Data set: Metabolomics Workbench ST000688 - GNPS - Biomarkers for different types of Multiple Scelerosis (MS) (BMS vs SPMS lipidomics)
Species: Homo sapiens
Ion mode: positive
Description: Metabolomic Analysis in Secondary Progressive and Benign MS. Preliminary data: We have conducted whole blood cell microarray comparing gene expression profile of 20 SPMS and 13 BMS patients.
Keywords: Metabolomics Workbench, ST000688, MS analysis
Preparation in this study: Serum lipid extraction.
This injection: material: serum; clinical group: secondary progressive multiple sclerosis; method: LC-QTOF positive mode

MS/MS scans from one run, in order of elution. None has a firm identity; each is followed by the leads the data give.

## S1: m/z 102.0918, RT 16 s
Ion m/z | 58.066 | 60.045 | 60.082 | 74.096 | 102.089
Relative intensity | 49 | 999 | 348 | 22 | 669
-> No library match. No confident formula. Mass differences fit C2H2O to 60.082, C3H6 to 60.045.

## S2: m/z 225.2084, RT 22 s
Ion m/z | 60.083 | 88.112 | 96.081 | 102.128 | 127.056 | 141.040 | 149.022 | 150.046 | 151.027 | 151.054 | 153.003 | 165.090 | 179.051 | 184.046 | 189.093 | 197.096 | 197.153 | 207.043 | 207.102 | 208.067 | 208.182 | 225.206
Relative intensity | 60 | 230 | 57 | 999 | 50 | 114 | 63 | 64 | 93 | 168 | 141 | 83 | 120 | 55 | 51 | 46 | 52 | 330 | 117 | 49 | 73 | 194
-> Tentative composition C12H25N4+. This spectrum alone may not be enough to confirm it.
Candidates for C12H24N4 [M+H]+, with the chance of each: 0.08 CC1CC2NC(C)NC3NC(C)CC(N1)C23 | 0.06 5,12-dimethyl-1,4,8,11-tetrazacyclotetradeca-4,11-diene, CC1=NCCNCCC(C)=NCCNCC1 | 0.86 other
Assigned peaks: m/z 88.112 C5H14N+ | m/z 96.081 C6H10N+ | m/z 102.128 C6H16N+ | m/z 208.182 C12H22N3+ (NH3 lost) | m/z 225.206 C12H25N4+ (precursor)

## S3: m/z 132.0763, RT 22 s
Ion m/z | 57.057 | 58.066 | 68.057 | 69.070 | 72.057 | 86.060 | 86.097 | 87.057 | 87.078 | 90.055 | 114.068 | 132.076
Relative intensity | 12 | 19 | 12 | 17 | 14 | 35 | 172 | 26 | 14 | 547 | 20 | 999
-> [M+H]+ of C4H9N3O2, probably Creatine, CN(CC(=O)O)C(=N)N.
Candidates for C4H9N3O2 [M+H]+, with the chance of each: 0.88 Creatine, CN(CC(=O)O)C(=N)N | 0.12 other
Assigned peaks: m/z 90.055 C3H8NO2+ (CH2N2 lost) | m/z 132.076 C4H10N3O2+ (precursor)

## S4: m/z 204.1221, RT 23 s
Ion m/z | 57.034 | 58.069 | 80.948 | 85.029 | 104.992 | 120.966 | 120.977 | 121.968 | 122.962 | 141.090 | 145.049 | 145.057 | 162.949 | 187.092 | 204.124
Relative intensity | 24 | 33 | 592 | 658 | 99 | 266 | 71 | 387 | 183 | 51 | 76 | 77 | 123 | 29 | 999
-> Composition C9H18NO4+; not identified further.

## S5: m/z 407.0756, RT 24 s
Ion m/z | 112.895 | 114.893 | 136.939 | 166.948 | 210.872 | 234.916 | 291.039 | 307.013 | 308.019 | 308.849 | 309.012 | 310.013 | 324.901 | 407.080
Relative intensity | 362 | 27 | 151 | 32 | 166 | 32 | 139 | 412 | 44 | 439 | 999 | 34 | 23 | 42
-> Likely inorganic or metal-containing ion. A better scan would help confirm this.

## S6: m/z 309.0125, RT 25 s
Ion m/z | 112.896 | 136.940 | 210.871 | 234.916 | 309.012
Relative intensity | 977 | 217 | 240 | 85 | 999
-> Likely inorganic or metal-containing ion.

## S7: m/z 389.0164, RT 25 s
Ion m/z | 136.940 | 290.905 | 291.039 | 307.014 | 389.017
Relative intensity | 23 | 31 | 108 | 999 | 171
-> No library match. Formula candidates: C12H16NaO9P2+ 0.28. Mass differences fit H3PO4 to 291.039.

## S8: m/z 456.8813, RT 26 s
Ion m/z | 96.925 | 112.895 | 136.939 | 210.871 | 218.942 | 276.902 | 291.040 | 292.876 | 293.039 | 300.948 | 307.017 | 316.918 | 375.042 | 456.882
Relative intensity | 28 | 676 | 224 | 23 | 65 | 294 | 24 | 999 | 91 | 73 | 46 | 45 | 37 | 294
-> Likely inorganic or metal-containing ion.

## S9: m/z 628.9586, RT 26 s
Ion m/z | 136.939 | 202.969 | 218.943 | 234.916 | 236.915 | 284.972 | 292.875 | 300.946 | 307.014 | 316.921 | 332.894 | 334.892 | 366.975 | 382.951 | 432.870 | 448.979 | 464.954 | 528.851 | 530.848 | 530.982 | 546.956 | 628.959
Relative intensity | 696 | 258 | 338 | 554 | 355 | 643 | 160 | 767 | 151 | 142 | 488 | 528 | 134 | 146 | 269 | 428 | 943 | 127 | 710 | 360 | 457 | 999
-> Likely inorganic or metal-containing ion.

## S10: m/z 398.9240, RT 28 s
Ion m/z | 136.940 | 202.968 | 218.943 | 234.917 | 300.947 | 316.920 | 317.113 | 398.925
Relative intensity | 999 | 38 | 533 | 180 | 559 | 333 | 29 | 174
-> Likely inorganic or metal-containing ion.

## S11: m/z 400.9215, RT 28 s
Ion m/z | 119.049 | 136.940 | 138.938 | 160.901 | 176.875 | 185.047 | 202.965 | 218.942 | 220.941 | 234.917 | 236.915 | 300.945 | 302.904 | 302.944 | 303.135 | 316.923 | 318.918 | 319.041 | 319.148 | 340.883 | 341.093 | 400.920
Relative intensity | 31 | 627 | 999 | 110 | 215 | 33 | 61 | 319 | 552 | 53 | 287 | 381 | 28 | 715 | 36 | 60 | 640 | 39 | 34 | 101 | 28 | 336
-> Likely inorganic or metal-containing ion.

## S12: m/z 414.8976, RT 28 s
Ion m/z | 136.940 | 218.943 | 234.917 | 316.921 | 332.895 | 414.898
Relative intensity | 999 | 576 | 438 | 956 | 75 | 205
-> Likely inorganic or metal-containing ion.

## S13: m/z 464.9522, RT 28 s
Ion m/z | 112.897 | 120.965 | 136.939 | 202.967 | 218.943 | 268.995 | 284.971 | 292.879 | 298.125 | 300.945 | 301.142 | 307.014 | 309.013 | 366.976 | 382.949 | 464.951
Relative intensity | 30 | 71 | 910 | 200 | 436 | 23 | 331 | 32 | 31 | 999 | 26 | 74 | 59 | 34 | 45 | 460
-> Likely inorganic or metal-containing ion.

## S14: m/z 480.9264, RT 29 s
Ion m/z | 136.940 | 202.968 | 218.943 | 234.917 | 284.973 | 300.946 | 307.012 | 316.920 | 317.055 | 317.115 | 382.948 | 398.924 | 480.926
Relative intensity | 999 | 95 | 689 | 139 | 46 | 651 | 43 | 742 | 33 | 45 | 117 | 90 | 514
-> Likely inorganic or metal-containing ion.

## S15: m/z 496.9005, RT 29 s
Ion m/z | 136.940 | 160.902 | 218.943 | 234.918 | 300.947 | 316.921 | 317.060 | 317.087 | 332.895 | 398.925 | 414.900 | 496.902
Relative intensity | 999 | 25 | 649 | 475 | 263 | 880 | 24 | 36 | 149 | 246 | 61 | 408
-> Likely inorganic or metal-containing ion.

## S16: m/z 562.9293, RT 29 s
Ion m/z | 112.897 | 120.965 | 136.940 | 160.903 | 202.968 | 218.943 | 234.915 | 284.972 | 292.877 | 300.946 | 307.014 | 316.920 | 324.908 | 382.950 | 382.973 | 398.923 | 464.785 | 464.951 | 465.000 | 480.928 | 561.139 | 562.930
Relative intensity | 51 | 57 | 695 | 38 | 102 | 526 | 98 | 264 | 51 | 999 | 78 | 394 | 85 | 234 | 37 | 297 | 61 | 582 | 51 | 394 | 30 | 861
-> Likely inorganic or metal-containing ion.

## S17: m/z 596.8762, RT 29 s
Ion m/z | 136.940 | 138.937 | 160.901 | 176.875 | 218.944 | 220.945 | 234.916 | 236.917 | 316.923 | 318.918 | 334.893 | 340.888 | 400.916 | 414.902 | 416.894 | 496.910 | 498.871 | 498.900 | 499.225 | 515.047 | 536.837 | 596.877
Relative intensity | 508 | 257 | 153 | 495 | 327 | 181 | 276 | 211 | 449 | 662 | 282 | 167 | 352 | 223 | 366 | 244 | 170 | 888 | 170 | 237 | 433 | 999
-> Likely inorganic or metal-containing ion.

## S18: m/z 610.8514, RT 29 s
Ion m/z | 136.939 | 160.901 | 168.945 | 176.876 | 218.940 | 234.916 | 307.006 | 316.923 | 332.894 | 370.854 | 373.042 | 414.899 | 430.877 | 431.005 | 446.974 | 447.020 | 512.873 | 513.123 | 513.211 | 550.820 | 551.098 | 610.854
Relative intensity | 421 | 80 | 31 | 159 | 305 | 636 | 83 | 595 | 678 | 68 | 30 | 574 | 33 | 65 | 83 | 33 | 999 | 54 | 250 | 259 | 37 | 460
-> Likely inorganic or metal-containing ion.

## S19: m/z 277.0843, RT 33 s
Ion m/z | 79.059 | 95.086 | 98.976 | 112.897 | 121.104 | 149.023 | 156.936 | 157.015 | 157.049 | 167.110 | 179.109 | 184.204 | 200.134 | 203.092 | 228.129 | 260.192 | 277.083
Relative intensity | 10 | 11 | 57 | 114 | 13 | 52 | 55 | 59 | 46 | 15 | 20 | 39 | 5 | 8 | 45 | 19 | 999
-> Tentative composition C13H18KO4+. Another ion of the same compound would help confirm this.

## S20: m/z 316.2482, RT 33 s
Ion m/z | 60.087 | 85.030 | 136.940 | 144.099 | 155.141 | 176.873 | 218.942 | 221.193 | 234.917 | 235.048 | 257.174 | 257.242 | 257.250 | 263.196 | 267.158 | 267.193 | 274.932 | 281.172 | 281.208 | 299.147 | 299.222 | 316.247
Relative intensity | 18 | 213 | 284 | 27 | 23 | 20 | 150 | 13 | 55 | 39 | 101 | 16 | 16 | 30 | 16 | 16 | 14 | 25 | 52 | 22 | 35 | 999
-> Composition C17H34NO4+; not identified further. A better scan would help confirm this.

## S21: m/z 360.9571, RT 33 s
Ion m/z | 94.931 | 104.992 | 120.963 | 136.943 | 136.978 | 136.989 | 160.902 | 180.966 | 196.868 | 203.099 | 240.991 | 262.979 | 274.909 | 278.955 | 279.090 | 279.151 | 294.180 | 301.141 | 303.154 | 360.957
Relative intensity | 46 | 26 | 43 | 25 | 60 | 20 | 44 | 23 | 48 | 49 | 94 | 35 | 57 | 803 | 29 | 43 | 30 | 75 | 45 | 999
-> Likely inorganic or metal-containing ion.

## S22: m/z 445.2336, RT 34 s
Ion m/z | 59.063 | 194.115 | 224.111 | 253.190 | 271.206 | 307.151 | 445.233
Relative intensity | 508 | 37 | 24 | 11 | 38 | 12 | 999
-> Tentative composition C24H33N2O6+. Another ion of the same compound would help confirm this.
